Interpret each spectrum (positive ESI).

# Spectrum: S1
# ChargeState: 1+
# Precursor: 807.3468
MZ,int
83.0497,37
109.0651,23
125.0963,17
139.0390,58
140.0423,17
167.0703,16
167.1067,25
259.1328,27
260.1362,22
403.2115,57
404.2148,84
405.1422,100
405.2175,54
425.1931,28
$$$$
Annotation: Small ions: 139.0390 C7H7O3+, 125.0963 C8H13O+, 109.0651 C7H9O+, 83.0497 C5H7O+. tR 647 s.

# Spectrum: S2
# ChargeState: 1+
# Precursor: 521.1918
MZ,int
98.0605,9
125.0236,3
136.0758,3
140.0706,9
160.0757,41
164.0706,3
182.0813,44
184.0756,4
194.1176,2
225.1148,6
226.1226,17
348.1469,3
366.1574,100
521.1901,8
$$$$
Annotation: Ranked ion formulas (unconfirmed): C28H29N2O8+, score 0.78. Top candidate: [M+H]+ of C28H28N2O8. If C28H29N2O8+: fragments: 226.1226 C15H16NO+, 182.0813 C9H12NO3+, 160.0757 C10H10NO+. tR 648 s.

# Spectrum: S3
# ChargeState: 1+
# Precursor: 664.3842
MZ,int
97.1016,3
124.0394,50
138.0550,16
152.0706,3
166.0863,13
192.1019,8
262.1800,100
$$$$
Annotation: Ranked ion formulas (unconfirmed): C39H54NO8+, score 0.69. Top candidate: [M+H]+ of C39H53NO8. If C39H54NO8+: peaks explained: 262.1800 C16H24NO2+, 124.0394 C6H6NO2+. tR 648 s.

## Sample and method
Study organism: Streptomyces
MS platform: Q Exactive
Run details: extract: methanol; genotype: wild type
Title: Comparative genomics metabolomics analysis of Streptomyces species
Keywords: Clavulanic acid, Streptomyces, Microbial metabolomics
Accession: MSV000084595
